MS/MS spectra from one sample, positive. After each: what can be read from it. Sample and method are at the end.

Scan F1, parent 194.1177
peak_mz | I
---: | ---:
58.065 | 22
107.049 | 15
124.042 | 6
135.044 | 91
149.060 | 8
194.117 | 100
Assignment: [M]+ of C11H16NO2; best candidate, uncertain: (4-carboxyphenyl)methyl-trimethylazanium, C[N+](C)(C)Cc1ccc(C(=O)O)cc1. It comes off at 173 s.
Structure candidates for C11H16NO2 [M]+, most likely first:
(4-carboxyphenyl)methyl-trimethylazanium, C[N+](C)(C)Cc1ccc(C(=O)O)cc1 (0.56)
(3-carboxyphenyl)methyl-trimethylazanium, C[N+](C)(C)Cc1cccc(C(=O)O)c1 (0.06)
other (0.38)
Assigned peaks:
58.065 C3H8N+ (C8H8O2 lost)
107.049 C7H7O+ (C4H9NO lost)
135.044 C8H7O2+ (C3H9N lost)
149.060 C9H9O2+ (C2H7N lost)
194.117 C11H16NO2+ precursor

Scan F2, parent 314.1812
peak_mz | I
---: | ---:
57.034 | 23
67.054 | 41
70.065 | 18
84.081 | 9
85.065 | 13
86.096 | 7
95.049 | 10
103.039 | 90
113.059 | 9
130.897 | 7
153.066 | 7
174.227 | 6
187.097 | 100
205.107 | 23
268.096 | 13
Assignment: Ranked ion formulas (unconfirmed): C12H28NO8+ (score 0.59, explains 83%). If C12H28NO8+: fragment formulas: 205.107 C9H17O5+, 187.097 C9H15O4+, 113.059 C6H9O2+, 103.039 C4H7O3+, 95.049 C6H7O+, 85.065 C5H9O+, 67.054 C5H7+, 57.034 C3H5O+. It comes off at 173 s.

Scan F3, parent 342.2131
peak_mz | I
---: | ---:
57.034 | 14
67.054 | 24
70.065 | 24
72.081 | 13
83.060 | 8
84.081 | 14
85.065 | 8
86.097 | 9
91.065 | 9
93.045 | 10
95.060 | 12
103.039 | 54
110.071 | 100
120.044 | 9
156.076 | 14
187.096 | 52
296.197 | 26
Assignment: Ranked ion formulas (unconfirmed): C15H28N5O4+ (score 0.73, explains 96%). If right, neutral C15H27N5O4, [M+H]+. If C15H28N5O4+: main product ions: 187.096 C9H15O4+, 156.076 C6H10N3O2+, 120.044 C7H6NO+, 110.071 C5H8N3+, 103.039 C4H7O3+, 95.060 C5H7N2+, 93.045 C5H5N2+, 86.097 C5H12N+, 85.065 C5H9O+, 84.081 C5H10N+, 83.060 C4H7N2+, 72.081 C4H10N+, 70.065 C4H8N+, 67.054 C5H7+, 57.034 C3H5O+. It comes off at 177 s.

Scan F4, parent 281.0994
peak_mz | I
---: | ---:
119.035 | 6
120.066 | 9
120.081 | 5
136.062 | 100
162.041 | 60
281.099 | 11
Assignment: [M+H]+ of C10H12N6O4; best candidate, uncertain: 3-hydroxy-2-(7H-purin-6-ylcarbamoylamino)butanoic acid, CC(O)C(NC(=O)Nc1ncnc2nc[nH]c12)C(=O)O. It comes off at 175 s.
Structure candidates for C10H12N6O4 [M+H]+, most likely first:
3-hydroxy-2-(7H-purin-6-ylcarbamoylamino)butanoic acid, CC(O)C(NC(=O)Nc1ncnc2nc[nH]c12)C(=O)O (0.65)
other (0.35)
Assigned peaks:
119.035 C5H3N4+ (C5H10N2O4 lost)
120.066 C4H10NO3+ (C6H3N5O lost)
136.062 C5H6N5+ (C5H7NO4 lost)
162.041 C6H4N5O+ (C4H9NO3 lost)
281.099 C10H13N6O4+ precursor

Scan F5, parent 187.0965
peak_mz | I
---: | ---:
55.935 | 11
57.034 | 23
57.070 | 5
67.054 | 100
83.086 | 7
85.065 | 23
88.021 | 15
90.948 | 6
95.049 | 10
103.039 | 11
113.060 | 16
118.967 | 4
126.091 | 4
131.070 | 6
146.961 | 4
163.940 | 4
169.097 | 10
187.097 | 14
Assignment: C9H15O4+; most likely C9H14O4 as [M+H]+. No structure assigned. This scan alone may not settle the call. It comes off at 172 s.
Assigned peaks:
57.034 C3H5O+ (C6H10O3 lost)
57.070 C4H9+ (C5H6O4 lost)
67.054 C5H7+ (C4H8O4 lost)
83.086 C6H11+ (C3H4O4 lost)
85.065 C5H9O+ (C4H6O3 lost)
95.049 C6H7O+ (C3H8O3 lost)
103.039 C4H7O3+ (C5H8O lost)
113.060 C6H9O2+ (C3H6O2 lost)
131.070 C6H11O3+ (C3H4O lost)
187.097 C9H15O4+ precursor

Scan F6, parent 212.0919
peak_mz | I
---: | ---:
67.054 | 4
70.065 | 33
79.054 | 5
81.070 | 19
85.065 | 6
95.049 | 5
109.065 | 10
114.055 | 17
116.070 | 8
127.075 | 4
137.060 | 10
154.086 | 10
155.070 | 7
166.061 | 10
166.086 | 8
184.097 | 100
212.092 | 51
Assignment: A weak lead: FA 8:2;O2 amide of glycine, C10H15NO5, [M+H-H2O]+. It comes off at 191 s.
Assigned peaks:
67.054 C5H7+ (C5H7NO4 lost)
70.065 C4H8N+ (C6H6O4 lost)
79.054 C6H7+ (C4H7NO4 lost)
81.070 C6H9+ (C4H5NO4 lost)
85.065 C5H9O+ (C5H5NO3 lost)
95.049 C6H7O+ (C4H7NO3 lost)
109.065 C7H9O+ (C3H5NO3 lost)
114.055 C5H8NO2+ (C5H6O2 lost)
116.070 C5H10NO2+ (C5H4O2 lost)
127.075 C7H11O2+ (C3H3NO2 lost)
137.060 C8H9O2+ (C2H5NO2 lost)
154.086 C8H12NO2+ (C2H2O2 lost)
155.070 C8H11O3+ (C2H3NO lost)
166.061 C9H10O3+•
166.086 C9H12NO2+ (CH2O2 lost)
184.097 C9H14NO3+ (CO lost)
212.092 C10H14NO4+ precursor

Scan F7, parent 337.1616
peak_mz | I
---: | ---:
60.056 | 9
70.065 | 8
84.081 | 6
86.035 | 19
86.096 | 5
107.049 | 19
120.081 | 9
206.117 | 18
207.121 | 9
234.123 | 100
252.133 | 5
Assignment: Tentative composition C14H21N6O4+. This ion alone may not settle the call. It comes off at 193 s.
Assigned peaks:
70.065 C4H8N+
84.081 C5H10N+
86.096 C5H12N+
107.049 C7H7O+
120.081 C8H10N+
234.123 C12H16N3O2+ (C2H5N3O2 lost)

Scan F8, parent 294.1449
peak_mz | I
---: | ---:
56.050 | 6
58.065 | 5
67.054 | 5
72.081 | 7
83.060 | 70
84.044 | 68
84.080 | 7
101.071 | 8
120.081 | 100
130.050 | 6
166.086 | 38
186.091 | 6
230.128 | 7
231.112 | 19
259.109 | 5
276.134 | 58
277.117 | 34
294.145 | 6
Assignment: [M+H]+ of C14H19N3O4; a weak lead is Gln-Phe, NC(=O)CCC(N)C(=O)NC(Cc1ccccc1)C(=O)O or something close to it. Class: Carboxylic acids and derivatives. It comes off at 176 s.
Structure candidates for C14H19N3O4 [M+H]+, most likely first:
Gln-Phe, NC(=O)CCC(N)C(=O)NC(Cc1ccccc1)C(=O)O (0.69)
other (0.31)
Assigned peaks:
56.050 C3H6N+
58.065 C3H8N+
67.054 C5H7+
72.081 C4H10N+
83.060 C4H7N2+
84.044 C4H6NO+
84.080 C5H10N+
101.071 C4H9N2O+ (C10H11NO3 lost)
120.081 C8H10N+ (C6H10N2O4 lost)
130.050 C5H8NO3+ (C9H12N2O lost)
166.086 C9H12NO2+ (C5H8N2O2 lost)
186.091 C12H12NO+ (C2H8N2O3 lost)
230.128 C13H16N3O+ (CH2O2 + H2O lost)
231.112 C13H15N2O2+ (CH5NO2 lost)
276.134 C14H18N3O3+ (H2O lost)
277.117 C14H17N2O4+ (NH3 lost)
294.145 C14H20N3O4+ precursor

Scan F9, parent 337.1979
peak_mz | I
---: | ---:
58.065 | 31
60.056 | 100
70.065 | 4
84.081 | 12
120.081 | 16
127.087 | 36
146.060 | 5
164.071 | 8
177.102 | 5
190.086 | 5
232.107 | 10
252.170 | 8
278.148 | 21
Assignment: Small ions: 127.087 C6H11N2O+, 120.081 C8H10N+, 84.081 C5H10N+, 58.065 C3H8N+. Often a marker: 120.081 (phenylalanine immonium); isomers are possible. Ranked ion formulas (unconfirmed): C15H25N6O3+ (score 0.27, explains 90%). It comes off at 171 s.

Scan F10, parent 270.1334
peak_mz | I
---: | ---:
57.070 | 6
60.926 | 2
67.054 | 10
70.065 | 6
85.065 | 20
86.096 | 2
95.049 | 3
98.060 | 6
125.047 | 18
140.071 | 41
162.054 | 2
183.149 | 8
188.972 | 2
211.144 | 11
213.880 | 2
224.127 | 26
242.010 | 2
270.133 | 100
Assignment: C13H20NO5+; most likely C13H19NO5 as [M+H]+. No structure assigned. This scan alone may not settle the call. It comes off at 179 s.
Assigned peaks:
57.070 C4H9+
67.054 C5H7+
70.065 C4H8N+
85.065 C5H9O+ (C8H11NO4 lost)
86.096 C5H12N+ (C8H8O5 lost)
95.049 C6H7O+ (C7H13NO4 lost)
98.060 C5H8NO+ (C8H12O4 lost)
125.047 C6H7NO2+•
140.071 C7H10NO2+ (C6H10O3 lost)
224.127 C12H18NO3+ (CH2O2 lost)
270.133 C13H20NO5+ precursor

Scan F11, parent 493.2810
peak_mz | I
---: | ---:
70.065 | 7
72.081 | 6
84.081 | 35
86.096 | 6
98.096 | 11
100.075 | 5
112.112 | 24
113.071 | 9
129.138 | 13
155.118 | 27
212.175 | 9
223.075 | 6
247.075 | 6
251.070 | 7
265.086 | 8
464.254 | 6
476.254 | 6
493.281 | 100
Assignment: [M+H]+ of C28H36N4O4; a weak lead is O=C1CC2NCCCNCCCCN(CCCN1)C(=O)C1c3c(cccc32)OC1c1ccc(O)cc1 or something close to it. It comes off at 192 s.
Structure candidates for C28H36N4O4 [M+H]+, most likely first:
O=C1C2c3cc(ccc3OC2c2ccc(O)cc2)C2CC(O)=NCCCN1CCCCNCCCN2 (0.30)
O=C1CC2NCCCNCCCCN(CCCN1)C(=O)C1c3c(cccc32)OC1c1ccc(O)cc1 (0.18)
O=C1CC2NCCCNCCCCN(CCCN1)C(=O)C=Cc1ccc(O)c(c1)Oc1ccc2cc1 (0.08)
other (0.44)
Assigned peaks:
70.065 C4H8N+
72.081 C4H10N+
84.081 C5H10N+
86.096 C5H12N+
98.096 C6H12N+
100.075 C5H10NO+
112.112 C7H14N+
113.071 C5H9N2O+
129.138 C7H17N2+
155.118 C8H15N2O+
212.175 C11H22N3O+
223.075 C15H11O2+
247.075 C17H11O2+
251.070 C16H11O3+
265.086 C17H13O3+
464.254 C27H34N3O4+ (CH3N lost)
476.254 C28H34N3O4+ (NH3 lost)
493.281 C28H37N4O4+ precursor

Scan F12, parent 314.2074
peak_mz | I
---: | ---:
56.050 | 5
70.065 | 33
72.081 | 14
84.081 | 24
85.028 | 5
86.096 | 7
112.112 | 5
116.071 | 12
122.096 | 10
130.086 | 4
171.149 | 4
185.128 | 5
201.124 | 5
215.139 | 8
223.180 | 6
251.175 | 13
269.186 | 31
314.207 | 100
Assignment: The ion is C15H28N3O4+. Class: Carboxylic acids and derivatives. This scan alone may not settle the call. It comes off at 193 s.
Assigned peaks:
56.050 C3H6N+
70.065 C4H8N+
72.081 C4H10N+
84.081 C5H10N+
85.028 C4H5O2+
86.096 C5H12N+
112.112 C7H14N+
116.071 C5H10NO2+ (C10H18N2O2 lost)
122.096 C8H12N+ (C7H16N2O4 lost)
130.086 C6H12NO2+ (C9H16N2O2 lost)
171.149 C9H19N2O+ (C6H9NO3 lost)
185.128 C9H17N2O2+ (C6H11NO2 lost)
201.124 C9H17N2O3+ (C6H11NO lost)
215.139 C10H19N2O3+ (C5H9NO lost)
223.180 C13H23N2O+ (C2H5NO3 lost)
251.175 C14H23N2O2+ (CH5NO2 lost)
269.186 C14H25N2O3+ (CH3NO lost)
314.207 C15H28N3O4+ precursor

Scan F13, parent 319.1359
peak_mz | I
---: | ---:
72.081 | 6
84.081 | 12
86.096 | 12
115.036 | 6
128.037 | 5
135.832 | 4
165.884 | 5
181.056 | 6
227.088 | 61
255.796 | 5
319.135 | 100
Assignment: Small ions: 86.096 C5H12N+, 84.081 C5H10N+, 72.081 C4H10N+. Often a marker: 86.096 (leucine or isoleucine immonium), 84.081 (lysine or pipecolate immonium); isomers are possible. It comes off at 170 s.

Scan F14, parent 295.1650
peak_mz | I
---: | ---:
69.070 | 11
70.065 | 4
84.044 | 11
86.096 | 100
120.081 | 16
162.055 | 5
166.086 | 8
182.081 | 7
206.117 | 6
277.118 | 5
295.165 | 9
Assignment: [M+H]+ of C15H22N2O4; a weak lead is H-Leu-Tyr-OH, CC(C)CC(N)C(=O)NC(Cc1ccc(O)cc1)C(=O)O or something close to it. It comes off at 182 s.
Structure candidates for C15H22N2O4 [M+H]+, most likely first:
H-Leu-Tyr-OH, CC(C)CC(N)C(=O)NC(Cc1ccc(O)cc1)C(=O)O (0.54)
Ile-Tyr, CCC(C)C(N)C(=O)NC(Cc1ccc(O)cc1)C(=O)O (0.11)
other (0.35)
Assigned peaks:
69.070 C5H9+
70.065 C4H8N+
84.044 C4H6NO+
86.096 C5H12N+
120.081 C8H10N+ (C7H13NO4 lost)
162.055 C9H8NO2+ (C6H15NO2 lost)
166.086 C9H12NO2+ (C6H11NO2 lost)
182.081 C9H12NO3+ (C6H11NO lost)
206.117 C12H16NO2+ (C3H7NO2 lost)
295.165 C15H23N2O4+ precursor

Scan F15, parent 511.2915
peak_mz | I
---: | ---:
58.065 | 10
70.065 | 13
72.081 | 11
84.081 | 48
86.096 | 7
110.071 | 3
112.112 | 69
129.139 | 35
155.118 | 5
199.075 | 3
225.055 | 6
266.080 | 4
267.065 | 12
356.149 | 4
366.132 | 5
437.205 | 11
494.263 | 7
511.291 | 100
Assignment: Tentative composition C28H39N4O5+. This ion alone may not settle the call. It comes off at 195 s.
Assigned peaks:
58.065 C3H8N+
70.065 C4H8N+
72.081 C4H10N+
84.081 C5H10N+
86.096 C5H12N+
110.071 C5H8N3+
112.112 C7H14N+
129.139 C7H17N2+
155.118 C8H15N2O+
199.075 C13H11O2+
225.055 C14H9O3+
266.080 C16H12NO3+
267.065 C16H11O4+
356.149 C20H22NO5+ (C8H17N3 lost)
366.132 C21H20NO5+ (C7H19N3 lost)
494.263 C28H36N3O5+ (NH3 lost)
511.291 C28H39N4O5+ precursor

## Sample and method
Organism or sample type: Mus musculus
Mass spectrometer: Q Exactive
Preparation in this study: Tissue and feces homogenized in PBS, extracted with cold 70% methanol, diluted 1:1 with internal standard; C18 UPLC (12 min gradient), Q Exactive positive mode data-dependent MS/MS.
Extract: 70% methanol
Material: feces
Genotype: heterozygous Baat knockout
Title: BAAT knockout mouse metabolome
